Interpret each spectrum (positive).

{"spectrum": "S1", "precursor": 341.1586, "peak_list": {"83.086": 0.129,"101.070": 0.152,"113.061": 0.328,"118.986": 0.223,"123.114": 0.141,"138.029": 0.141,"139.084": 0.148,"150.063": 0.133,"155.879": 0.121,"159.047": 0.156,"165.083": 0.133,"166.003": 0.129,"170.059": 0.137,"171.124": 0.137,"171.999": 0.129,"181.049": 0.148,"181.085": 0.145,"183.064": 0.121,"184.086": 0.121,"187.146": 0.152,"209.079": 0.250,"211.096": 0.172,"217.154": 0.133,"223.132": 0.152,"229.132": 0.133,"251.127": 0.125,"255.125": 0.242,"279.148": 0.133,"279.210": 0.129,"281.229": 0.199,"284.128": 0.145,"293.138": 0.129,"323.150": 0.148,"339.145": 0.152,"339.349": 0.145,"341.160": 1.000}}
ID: Tentative composition C15H26NaO7+. This spectrum alone may not be enough to confirm it. Observed at 520 s.

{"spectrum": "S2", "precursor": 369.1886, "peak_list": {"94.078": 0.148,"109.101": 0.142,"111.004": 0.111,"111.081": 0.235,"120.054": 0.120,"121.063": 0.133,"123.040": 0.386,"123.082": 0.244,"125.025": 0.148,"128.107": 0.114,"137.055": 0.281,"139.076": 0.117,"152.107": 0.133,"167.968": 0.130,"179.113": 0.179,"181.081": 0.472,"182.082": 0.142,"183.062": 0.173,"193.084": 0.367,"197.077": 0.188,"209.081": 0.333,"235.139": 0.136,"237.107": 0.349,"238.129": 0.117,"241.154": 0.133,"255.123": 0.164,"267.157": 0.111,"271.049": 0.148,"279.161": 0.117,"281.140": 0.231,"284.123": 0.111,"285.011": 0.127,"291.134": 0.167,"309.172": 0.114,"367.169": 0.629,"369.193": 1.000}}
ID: Fragments with one fitting formula: 139.076 C8H11O2+, 109.101 C8H13+. Observed at 520 s.

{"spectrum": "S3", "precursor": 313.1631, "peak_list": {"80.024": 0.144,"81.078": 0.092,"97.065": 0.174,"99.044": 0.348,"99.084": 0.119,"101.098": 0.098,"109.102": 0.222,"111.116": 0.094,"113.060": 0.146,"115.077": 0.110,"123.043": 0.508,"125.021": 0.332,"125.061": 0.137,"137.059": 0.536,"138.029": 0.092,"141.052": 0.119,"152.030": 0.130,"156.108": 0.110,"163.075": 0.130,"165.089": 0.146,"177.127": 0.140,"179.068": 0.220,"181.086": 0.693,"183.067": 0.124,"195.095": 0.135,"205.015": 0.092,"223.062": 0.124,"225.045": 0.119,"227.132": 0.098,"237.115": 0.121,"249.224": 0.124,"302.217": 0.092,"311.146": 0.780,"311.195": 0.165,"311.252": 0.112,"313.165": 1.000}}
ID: Tentative composition C14H26NaO6+. This spectrum alone may not be enough to confirm it. Observed at 522 s.

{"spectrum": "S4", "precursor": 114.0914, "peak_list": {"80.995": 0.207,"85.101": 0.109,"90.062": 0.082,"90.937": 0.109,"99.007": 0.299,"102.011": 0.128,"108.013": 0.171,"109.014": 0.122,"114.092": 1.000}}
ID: Tentative composition C6H12NO+. Observed at 523 s.

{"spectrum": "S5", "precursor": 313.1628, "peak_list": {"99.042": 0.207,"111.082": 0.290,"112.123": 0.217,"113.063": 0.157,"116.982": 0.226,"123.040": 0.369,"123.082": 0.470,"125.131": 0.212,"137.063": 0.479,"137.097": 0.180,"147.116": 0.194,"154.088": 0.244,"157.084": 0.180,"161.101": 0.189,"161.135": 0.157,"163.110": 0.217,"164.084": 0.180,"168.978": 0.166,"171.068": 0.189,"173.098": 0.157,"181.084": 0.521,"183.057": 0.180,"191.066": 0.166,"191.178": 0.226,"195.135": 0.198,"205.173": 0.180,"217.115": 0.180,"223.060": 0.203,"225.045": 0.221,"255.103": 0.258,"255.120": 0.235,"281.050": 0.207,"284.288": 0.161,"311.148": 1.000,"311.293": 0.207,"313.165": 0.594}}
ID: Fragments with one fitting formula: 147.116 C11H15+, 137.097 C9H13O+. Observed at 523 s.

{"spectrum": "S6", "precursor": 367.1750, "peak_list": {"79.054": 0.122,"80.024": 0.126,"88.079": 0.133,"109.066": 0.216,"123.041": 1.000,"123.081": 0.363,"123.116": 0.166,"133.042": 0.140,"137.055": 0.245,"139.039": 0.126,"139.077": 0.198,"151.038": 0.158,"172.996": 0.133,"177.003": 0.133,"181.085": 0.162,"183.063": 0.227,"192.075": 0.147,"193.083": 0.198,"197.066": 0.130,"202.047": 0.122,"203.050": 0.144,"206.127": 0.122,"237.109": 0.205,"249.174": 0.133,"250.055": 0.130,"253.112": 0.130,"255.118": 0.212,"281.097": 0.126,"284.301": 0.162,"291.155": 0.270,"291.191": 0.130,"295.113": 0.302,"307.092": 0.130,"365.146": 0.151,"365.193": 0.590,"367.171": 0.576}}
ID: Fragments with one fitting formula: 109.066 C7H9O+, 80.024 C3H2N3+, 79.054 C6H7+. Observed at 525 s.

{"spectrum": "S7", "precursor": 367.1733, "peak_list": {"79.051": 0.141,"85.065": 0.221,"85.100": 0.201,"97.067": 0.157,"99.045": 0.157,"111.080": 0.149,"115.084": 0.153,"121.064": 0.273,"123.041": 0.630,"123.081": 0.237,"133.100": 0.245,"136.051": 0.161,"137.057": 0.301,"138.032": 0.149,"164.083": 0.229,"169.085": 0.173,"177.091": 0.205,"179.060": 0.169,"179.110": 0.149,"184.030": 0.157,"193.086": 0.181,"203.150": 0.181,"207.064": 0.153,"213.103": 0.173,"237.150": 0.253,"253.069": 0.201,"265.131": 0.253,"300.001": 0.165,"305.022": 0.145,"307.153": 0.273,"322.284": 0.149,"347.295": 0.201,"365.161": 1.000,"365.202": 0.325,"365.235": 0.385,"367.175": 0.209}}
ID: Losses from the precursor: C2H4O2 to 307.153. Fragments with one fitting formula: 99.045 C5H7O2+, 85.065 C5H9O+. Observed at 526 s.

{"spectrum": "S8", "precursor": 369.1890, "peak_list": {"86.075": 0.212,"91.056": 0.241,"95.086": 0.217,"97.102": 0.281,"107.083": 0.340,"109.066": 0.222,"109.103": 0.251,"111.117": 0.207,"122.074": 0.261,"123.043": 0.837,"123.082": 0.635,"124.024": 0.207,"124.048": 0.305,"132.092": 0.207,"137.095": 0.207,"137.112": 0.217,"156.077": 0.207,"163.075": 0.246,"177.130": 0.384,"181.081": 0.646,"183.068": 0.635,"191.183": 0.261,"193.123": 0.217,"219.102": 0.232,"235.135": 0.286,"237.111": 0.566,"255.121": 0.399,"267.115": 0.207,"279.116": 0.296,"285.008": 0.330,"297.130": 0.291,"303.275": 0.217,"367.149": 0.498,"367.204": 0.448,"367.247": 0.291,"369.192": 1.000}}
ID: Fragments with one fitting formula: 111.117 C8H15+, 97.102 C7H13+, 95.086 C7H11+. Observed at 526 s.

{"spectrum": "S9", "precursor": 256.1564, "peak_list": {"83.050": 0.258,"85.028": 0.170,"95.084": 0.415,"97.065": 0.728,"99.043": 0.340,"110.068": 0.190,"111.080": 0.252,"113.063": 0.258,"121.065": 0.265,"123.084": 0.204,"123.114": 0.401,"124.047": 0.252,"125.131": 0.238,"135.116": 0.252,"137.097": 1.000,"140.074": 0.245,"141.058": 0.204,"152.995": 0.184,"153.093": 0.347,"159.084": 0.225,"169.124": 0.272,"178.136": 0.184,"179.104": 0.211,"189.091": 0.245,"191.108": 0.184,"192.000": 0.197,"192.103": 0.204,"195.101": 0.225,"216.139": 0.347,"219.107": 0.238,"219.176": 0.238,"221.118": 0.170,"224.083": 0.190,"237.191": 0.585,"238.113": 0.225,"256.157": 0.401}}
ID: Tentative composition C13H22NO4+. This scan alone may not settle the call. Observed at 526 s.

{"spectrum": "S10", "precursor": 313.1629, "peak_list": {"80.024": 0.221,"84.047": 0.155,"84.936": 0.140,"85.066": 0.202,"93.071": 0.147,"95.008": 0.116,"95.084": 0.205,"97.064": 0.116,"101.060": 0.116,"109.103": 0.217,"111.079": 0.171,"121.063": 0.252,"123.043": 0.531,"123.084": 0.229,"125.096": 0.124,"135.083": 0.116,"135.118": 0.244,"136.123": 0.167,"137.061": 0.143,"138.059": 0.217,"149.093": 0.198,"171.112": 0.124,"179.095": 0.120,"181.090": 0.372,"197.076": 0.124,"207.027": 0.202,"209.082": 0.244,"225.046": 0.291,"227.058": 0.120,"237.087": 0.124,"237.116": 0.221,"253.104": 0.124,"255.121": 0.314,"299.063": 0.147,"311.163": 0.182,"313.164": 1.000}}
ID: Tentative composition C14H26NaO6+. This spectrum alone may not be enough to confirm it. Observed at 527 s.

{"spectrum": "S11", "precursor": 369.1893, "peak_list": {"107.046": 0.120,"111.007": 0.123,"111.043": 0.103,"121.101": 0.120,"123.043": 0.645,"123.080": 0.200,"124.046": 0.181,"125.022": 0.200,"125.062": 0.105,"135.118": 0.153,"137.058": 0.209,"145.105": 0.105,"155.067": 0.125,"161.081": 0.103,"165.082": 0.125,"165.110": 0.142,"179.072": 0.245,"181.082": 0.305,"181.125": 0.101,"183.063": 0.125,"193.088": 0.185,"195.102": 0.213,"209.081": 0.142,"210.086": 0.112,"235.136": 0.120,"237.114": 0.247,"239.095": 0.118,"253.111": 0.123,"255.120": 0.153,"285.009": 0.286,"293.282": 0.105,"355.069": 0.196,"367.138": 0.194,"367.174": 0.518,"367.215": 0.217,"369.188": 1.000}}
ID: Fragments with one fitting formula: 135.118 C10H15+, 121.101 C9H13+. Observed at 528 s.

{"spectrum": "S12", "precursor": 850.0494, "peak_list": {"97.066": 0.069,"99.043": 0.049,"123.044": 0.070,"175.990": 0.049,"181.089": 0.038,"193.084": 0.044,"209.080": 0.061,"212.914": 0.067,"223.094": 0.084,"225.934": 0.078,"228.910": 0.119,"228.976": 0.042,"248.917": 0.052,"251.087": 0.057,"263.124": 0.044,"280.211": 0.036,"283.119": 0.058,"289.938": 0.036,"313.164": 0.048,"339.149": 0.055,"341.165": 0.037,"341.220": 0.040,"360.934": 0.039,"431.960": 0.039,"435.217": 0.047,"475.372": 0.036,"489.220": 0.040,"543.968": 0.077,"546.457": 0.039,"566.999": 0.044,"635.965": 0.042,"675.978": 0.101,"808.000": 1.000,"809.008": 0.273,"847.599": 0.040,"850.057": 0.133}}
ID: Losses from the precursor: C3H6 to 808.000. Fragments with one fitting formula: 97.066 C6H9O+. Observed at 528 s.

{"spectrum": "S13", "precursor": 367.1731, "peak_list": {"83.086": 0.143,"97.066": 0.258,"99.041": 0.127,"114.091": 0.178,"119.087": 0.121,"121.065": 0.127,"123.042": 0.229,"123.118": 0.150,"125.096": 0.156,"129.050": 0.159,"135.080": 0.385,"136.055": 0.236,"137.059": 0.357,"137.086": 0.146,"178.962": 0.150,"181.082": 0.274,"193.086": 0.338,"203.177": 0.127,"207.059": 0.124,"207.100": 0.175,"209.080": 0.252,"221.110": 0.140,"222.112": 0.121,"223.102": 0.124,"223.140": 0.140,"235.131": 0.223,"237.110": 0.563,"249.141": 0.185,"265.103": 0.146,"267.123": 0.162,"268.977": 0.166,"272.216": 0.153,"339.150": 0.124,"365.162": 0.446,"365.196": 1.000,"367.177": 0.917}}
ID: Losses from the precursor: C5H8O4 to 235.131. Fragments with one fitting formula: 123.118 C9H15+, 121.065 C8H9O+, 97.066 C6H9O+, 83.086 C6H11+. Observed at 529 s.

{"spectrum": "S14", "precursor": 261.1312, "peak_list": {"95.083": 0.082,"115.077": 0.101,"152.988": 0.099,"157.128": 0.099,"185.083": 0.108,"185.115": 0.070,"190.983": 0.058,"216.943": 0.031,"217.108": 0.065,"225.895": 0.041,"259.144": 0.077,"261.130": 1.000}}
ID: Tentative composition C10H22NaO6+. Observed at 529 s.

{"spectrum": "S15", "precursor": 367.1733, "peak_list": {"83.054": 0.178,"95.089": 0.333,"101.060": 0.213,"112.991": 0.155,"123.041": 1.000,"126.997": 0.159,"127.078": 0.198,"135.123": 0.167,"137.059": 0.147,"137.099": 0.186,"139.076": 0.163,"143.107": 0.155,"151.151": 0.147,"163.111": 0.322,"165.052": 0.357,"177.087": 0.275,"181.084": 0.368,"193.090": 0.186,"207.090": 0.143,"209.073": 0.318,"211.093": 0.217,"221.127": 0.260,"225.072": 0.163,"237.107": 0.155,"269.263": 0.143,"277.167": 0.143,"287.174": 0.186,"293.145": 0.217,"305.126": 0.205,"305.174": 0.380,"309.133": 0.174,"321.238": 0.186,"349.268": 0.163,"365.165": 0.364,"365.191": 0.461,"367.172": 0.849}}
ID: Tentative composition C17H28NaO7+. This spectrum alone may not be enough to confirm it. Observed at 530 s.

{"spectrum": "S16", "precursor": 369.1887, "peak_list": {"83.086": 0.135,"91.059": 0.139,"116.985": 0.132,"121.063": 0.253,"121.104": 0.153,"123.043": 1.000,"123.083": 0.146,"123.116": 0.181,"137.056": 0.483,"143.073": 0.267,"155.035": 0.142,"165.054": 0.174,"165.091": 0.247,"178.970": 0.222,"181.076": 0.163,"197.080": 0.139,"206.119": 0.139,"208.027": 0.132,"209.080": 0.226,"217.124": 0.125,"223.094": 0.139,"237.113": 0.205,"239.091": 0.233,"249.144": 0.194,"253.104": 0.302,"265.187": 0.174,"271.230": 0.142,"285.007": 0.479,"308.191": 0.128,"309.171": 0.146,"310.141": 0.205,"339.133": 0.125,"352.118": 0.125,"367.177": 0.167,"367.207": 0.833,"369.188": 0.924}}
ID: Fragments with one fitting formula: 155.035 C7H7O4+, 83.086 C6H11+. Observed at 531 s.

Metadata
Organism: Eggerthella lenta
MS platform: maXis
Preparation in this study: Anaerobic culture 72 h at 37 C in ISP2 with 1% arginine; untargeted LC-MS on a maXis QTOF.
This injection: setting: anaerobic, 37 C; method: maXis; strain: AB8n2; medium: ISP2 with 1% arginine; time: 72 h
Study: UCSF E lenta cultures of 30 isolates
